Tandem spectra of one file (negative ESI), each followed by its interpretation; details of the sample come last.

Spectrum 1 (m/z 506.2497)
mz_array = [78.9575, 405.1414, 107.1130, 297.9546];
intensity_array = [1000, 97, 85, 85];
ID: Ion formula C21H42NNaO9P-; adduct and structure open. Another ion of the same compound would help confirm this. Much of the strong signal is not assigned to this ion. Eluted at 406 s. Energy setting: 60.

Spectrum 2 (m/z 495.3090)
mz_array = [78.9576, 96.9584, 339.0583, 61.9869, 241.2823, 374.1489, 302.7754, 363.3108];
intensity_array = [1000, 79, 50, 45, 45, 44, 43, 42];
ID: Best ion formula, uncertain: C29H44NaO5-. Another ion of the same compound would help confirm this. Much of the strong signal is not assigned to this ion. Eluted at 406 s. Energy setting: 60.

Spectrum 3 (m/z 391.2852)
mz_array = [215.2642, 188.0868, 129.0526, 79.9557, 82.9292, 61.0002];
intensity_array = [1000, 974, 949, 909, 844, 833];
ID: Best ion formula, uncertain: C24H39O4-. Much of the strong signal is not assigned to this ion. Eluted at 397 s. Energy setting: 60.

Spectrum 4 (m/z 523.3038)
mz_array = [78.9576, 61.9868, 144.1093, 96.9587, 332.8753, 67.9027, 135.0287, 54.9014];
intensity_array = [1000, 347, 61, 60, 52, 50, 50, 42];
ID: Best ion formula, uncertain: C25H48O9P-. Eluted at 417 s. Energy setting: 60.

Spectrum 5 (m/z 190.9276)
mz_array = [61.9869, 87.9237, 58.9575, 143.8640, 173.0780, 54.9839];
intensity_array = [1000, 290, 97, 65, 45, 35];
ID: Likely inorganic or metal-containing ion. Eluted at 404 s. Energy setting: 60.

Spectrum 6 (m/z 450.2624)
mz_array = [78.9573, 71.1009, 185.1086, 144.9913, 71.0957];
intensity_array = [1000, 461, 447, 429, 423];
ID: Best ion formula, uncertain: C21H41NO7P-. Much of the strong signal is not assigned to this ion. Eluted at 419 s. Energy setting: 60.

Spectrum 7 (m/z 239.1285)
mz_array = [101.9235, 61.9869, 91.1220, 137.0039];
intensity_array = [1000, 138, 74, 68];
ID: Best ion formula, uncertain: C13H19O4-. Much of the strong signal is not assigned to this ion. The spectrum may be mixed. Eluted at 408 s. Energy setting: 60.

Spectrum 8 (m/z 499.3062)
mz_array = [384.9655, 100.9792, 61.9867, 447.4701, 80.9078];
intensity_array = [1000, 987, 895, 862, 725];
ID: Best ion formula, uncertain: C30H43O6-. Much of the strong signal is not assigned to this ion. Eluted at 367 s. Energy setting: 60.

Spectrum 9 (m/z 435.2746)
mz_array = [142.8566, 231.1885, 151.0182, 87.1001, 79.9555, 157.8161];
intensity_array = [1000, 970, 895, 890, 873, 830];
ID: Ion formula C25H39O6-; adduct and structure open. A better scan would help confirm this. Much of the strong signal is not assigned to this ion. Eluted at 354 s. Energy setting: 60.

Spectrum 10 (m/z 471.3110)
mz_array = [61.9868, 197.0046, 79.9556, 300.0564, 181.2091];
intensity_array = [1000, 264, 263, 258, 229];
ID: Best ion formula, uncertain: C29H43O5-. Much of the strong signal is not assigned to this ion. Eluted at 343 s. Energy setting: 60.

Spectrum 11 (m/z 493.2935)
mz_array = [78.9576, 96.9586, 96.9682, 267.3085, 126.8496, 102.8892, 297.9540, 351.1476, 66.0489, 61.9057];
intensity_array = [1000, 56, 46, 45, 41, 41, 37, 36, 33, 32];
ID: Best ion formula, uncertain: C29H42NaO5-. Another ion of the same compound would help confirm this. Much of the strong signal is not assigned to this ion. Eluted at 356 s. Energy setting: 60.

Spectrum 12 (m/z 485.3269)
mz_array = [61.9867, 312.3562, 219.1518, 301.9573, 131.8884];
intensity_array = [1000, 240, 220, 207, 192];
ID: Best ion formula, uncertain: C30H45O5-. Much of the strong signal is not assigned to this ion. Eluted at 361 s. Energy setting: 60.

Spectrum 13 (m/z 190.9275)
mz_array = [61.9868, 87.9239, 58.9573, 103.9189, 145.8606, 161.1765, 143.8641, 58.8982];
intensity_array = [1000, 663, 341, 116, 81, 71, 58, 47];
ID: Likely inorganic or metal-containing ion. Eluted at 391 s. Energy setting: 60.

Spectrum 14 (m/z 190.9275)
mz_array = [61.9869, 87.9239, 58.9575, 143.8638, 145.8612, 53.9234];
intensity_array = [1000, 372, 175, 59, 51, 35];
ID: Likely inorganic or metal-containing ion. Eluted at 365 s. Energy setting: 60.

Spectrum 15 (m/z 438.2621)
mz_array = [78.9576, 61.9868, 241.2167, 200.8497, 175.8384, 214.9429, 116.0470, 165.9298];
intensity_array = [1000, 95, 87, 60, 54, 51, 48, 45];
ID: Best ion formula, uncertain: C20H41NO7P-. A better scan would help confirm this. Eluted at 391 s. Energy setting: 60.

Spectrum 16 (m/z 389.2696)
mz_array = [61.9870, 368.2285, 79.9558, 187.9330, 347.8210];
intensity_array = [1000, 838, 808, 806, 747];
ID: Best ion formula, uncertain: C24H37O4-. Much of the strong signal is not assigned to this ion. Eluted at 417 s. Energy setting: 60.

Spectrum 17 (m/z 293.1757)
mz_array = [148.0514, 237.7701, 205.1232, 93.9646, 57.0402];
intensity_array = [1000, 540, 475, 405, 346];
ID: Ion formula C17H25O4-; adduct and structure open. Much of the strong signal is not assigned to this ion. Eluted at 371 s. Energy setting: 60.

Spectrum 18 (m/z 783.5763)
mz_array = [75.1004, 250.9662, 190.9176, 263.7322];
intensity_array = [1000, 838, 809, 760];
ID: Ion formula C48H79O8-; adduct and structure open. A better scan would help confirm this. Much of the strong signal is not assigned to this ion. Eluted at 354 s. Energy setting: 60.

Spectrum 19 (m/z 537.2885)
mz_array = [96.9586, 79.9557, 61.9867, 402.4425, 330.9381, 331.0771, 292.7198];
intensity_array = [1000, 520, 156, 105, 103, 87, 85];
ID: Best ion formula, uncertain: C27H46NaO7S-. Another ion of the same compound would help confirm this. Eluted at 363 s. Energy setting: 60.

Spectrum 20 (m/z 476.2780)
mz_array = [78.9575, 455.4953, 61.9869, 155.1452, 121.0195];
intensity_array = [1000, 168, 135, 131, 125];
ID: Best ion formula, uncertain: C23H43NO7P-. Much of the strong signal is not assigned to this ion. Eluted at 417 s. Energy setting: 60.

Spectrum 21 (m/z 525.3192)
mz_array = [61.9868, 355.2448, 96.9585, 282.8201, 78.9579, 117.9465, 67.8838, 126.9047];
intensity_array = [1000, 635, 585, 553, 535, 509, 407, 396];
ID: Best ion formula, uncertain: C30H46NaO6-. Another ion of the same compound would help confirm this. Much of the strong signal is not assigned to this ion. Eluted at 415 s. Energy setting: 60.

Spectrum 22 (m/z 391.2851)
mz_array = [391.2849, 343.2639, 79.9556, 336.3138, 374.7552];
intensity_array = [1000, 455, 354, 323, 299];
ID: Ion formula C24H39O4-; adduct and structure open. A better scan would help confirm this. Eluted at 384 s. Energy setting: 60.

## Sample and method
Species: Rattus norvegicus
Instrument: Thermo Q Exactive Orbitrap
Health: CCl4-induced liver fibrosis
Time: 2 weeks
Material: feces
Dose: 100 mg/kg body weight
This injection: chromatography: Reversed phase; ACQUITY UPLC HSS T3 (100 x 2.1mm, 1.8um)
Title: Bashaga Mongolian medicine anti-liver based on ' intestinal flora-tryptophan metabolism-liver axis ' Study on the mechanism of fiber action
